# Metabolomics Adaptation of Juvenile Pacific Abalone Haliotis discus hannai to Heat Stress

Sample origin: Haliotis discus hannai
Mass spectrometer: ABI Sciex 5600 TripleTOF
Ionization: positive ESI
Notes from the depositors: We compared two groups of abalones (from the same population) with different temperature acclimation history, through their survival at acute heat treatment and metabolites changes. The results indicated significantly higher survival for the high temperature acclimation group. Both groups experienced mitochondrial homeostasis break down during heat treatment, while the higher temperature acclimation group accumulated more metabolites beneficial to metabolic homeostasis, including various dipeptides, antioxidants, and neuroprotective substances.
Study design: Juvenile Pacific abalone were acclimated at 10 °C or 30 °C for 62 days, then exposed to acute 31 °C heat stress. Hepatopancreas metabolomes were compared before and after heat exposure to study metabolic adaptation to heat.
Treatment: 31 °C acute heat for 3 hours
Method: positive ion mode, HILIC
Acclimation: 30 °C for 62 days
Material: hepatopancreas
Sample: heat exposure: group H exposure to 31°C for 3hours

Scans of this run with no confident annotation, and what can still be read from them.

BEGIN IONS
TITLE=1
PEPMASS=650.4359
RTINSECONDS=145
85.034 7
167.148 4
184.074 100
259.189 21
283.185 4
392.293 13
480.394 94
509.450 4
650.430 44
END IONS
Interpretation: Tentatively the lipid PC 25:1;O (C33H64NO9P, [M+H]+).

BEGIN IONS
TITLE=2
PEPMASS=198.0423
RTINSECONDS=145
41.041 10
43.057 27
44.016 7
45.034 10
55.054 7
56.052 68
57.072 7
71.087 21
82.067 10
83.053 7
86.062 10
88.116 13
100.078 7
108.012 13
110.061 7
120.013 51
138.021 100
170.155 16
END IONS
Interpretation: By mass alone: 55.054 C4H7+, 45.034 C2H5O+. Formula: undetermined. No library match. The spectrum may be mixed.

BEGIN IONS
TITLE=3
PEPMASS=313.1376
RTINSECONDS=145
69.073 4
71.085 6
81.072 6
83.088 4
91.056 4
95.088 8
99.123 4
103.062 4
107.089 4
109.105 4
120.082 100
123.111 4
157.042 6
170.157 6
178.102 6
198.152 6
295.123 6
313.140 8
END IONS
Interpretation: Ion formula probably C14H21N2O6+. This spectrum alone may not be enough to confirm it. The spectrum may be mixed.
Structure candidates for C14H20N2O6 [M+H]+, most likely first: O=C(O)CCC(=O)N1CCCC1C(=O)N1CCCC1C(=O)O (in silico) (12%); other (88%)
Assigned peaks: 71.085 C5H11+; 81.072 C6H9+; 91.056 C7H7+; 95.088 C7H11+; 120.082 C8H10N+; 157.042 C9H5N2O+; 198.152 C11H20NO2+; 313.140 C14H21N2O6+ precursor

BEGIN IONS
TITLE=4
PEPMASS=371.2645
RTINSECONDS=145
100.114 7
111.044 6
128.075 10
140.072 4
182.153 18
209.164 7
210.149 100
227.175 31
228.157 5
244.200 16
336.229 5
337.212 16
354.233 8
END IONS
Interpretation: Tentatively N'-[6-[(6-amino-6-oxohexanoyl)amino]hexyl]hexanediamide, NC(=O)CCCCC(=O)NCCCCCCNC(=O)CCCCC(N)=O or a related isomer (C18H34N4O4, [M+H]+).
Structure candidates for C18H34N4O4 [M+H]+, most likely first: N'-[6-[(6-amino-6-oxohexanoyl)amino]hexyl]hexanediamide, NC(=O)CCCCC(=O)NCCCCCCNC(=O)CCCCC(N)=O (44%); other (56%)
Assigned peaks: 100.114 C6H14N+; 111.044 C6H7O2+; 209.164 C7H21N4O3+; 336.229 C18H30N3O3+

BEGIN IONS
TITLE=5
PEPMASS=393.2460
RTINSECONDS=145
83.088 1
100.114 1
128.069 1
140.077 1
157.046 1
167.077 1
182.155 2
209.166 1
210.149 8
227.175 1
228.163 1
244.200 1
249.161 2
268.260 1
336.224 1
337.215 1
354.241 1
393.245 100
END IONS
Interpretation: By mass alone: 100.114 C6H14N+. Candidate ion formulas, none certain: C18H34N4NaO4+, score 0.09. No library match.

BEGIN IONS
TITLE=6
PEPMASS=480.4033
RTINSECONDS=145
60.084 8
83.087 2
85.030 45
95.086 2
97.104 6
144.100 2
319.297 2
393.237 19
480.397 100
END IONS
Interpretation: By mass alone: 85.030 C4H5O2+, 83.087 C6H11+. Formula: undetermined. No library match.

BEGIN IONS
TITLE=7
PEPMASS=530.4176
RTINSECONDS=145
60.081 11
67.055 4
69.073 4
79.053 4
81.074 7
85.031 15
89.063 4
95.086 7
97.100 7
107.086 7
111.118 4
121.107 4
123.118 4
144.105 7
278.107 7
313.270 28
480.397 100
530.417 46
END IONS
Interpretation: By mass alone: 95.086 C7H11+, 60.081 C3H10N+. Formula: undetermined. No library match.

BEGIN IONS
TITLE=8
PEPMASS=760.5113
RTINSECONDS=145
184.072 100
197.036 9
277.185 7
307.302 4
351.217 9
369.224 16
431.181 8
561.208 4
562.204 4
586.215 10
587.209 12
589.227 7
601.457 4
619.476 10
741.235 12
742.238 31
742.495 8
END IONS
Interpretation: Ion formula probably C40H75NO10P+.

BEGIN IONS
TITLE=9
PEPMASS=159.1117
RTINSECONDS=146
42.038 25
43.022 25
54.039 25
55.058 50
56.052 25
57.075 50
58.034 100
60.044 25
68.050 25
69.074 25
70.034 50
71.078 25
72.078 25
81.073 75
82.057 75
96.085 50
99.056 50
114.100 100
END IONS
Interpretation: Neutral losses: C3H9NO2 to 68.050. By mass alone: 60.044 C2H6NO+. Formula: undetermined. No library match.

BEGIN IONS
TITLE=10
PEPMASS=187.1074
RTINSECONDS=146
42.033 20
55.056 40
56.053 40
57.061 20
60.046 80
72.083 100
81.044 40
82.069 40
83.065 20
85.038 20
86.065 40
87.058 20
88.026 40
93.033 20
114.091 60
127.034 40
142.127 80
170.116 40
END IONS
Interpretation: Ion formula probably C8H15N2O3+. This spectrum alone may not be enough to confirm it. Some main peaks are unassigned, so the spectrum may be mixed.

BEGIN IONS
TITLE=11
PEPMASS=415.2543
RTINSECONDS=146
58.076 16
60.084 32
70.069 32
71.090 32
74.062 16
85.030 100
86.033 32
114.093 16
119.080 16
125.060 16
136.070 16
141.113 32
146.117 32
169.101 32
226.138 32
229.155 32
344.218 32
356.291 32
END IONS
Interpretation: By mass alone: 85.030 C4H5O2+. Formula: undetermined. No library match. The spectrum may be mixed.

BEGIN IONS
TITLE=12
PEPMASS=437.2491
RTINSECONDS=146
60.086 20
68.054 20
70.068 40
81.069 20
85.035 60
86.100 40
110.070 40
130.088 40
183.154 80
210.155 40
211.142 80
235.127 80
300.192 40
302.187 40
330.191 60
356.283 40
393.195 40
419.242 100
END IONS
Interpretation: Neutral losses: H2O to 419.242. Formula: undetermined. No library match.

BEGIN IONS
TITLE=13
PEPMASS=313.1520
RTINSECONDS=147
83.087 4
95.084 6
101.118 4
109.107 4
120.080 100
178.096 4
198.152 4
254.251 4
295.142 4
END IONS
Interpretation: Tentatively Phe-Phe, NC(Cc1ccccc1)C(=O)NC(Cc1ccccc1)C(=O)O or a related isomer (C18H20N2O3, [M+H]+). Likely class: Carboxylic acids and derivatives.
Structure candidates for C18H20N2O3 [M+H]+, most likely first: Phe-Phe, NC(Cc1ccccc1)C(=O)NC(Cc1ccccc1)C(=O)O (58%); other (42%)
Assigned peaks: 120.080 C8H10N+

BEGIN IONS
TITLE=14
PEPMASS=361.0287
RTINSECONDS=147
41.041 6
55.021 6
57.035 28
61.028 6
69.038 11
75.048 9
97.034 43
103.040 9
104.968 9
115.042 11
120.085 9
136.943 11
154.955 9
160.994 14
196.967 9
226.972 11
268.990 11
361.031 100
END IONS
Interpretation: By mass alone: 61.028 C2H5O2+, 57.035 C3H5O+. Formula: undetermined. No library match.

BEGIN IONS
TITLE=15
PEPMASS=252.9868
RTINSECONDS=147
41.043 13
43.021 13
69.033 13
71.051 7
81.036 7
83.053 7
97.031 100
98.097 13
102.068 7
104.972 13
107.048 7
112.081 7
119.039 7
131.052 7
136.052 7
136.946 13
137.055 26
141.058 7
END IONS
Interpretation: Formula: undetermined. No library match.

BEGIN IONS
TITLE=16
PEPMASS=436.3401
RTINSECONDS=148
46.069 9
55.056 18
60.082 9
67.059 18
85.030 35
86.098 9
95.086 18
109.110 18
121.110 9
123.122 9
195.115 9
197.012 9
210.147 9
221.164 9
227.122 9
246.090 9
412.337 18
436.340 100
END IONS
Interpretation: The ion is C24H47NNaO4+. Another ion of the same compound would help confirm this.

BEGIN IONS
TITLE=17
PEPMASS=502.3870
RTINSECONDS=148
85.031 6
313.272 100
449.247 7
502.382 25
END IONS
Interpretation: Ion formula probably C29H53NNaO4+. Another ion of the same compound would help confirm this.

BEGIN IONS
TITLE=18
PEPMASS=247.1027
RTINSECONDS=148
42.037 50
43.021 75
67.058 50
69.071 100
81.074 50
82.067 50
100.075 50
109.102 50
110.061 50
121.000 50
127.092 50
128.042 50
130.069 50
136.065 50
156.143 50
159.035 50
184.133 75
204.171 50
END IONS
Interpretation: By mass alone: 109.102 C8H13+, 82.067 C5H8N+, 69.071 C5H9+. Formula: undetermined. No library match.

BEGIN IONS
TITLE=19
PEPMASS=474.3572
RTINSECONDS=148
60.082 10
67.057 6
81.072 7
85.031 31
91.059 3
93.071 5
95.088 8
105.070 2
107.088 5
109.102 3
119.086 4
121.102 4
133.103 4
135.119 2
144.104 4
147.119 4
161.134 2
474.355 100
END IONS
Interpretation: By mass alone: 161.134 C12H17+, 147.119 C11H15+, 135.119 C10H15+, 133.103 C10H13+, 109.102 C8H13+, 107.088 C8H11+, 95.088 C7H11+, 81.072 C6H9+, 60.082 C3H10N+. Formula: undetermined. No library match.

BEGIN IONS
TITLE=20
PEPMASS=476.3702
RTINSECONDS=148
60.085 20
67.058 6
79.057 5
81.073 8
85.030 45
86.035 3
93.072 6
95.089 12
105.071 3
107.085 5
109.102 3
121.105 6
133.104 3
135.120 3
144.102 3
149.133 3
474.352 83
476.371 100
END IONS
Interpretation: By mass alone: 93.072 C7H9+, 85.030 C4H5O2+. Formula: undetermined. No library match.

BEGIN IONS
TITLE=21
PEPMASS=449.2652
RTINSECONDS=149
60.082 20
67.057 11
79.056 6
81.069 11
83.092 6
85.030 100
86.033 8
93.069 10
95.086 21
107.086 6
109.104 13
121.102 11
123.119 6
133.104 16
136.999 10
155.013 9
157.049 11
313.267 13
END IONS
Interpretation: By mass alone: 123.119 C9H15+, 95.086 C7H11+, 85.030 C4H5O2+, 79.056 C6H7+, 60.082 C3H10N+. Possible markers: 85.030 (the acylcarnitine marker). Formula: undetermined. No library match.

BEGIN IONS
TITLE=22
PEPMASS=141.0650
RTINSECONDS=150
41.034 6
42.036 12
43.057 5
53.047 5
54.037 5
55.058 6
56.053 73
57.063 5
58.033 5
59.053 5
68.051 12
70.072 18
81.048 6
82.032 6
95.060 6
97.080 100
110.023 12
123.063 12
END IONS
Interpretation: Neutral losses: CH5N to 110.023. Formula: undetermined. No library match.

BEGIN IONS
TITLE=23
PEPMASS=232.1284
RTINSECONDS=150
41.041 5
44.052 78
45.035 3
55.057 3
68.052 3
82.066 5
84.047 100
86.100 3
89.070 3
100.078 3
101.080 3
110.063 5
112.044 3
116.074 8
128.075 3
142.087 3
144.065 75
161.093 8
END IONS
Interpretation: C9H18N3O4+; most likely C9H17N3O4 as [M+H]+. No structure assigned. Some main peaks are unassigned, so the spectrum may be mixed.

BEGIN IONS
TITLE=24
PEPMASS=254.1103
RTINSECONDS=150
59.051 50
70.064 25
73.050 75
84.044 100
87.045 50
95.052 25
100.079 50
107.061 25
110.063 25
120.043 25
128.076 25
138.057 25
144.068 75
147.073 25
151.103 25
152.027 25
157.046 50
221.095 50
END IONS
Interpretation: By mass alone: 87.045 C4H7O2+, 70.064 C4H8N+. Possible markers: 70.064 (proline immonium). Formula: undetermined. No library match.

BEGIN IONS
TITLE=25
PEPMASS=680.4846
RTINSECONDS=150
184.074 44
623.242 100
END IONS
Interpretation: Ion formula probably C35H71NO9P+. Some main peaks are unassigned, so the spectrum may be mixed.
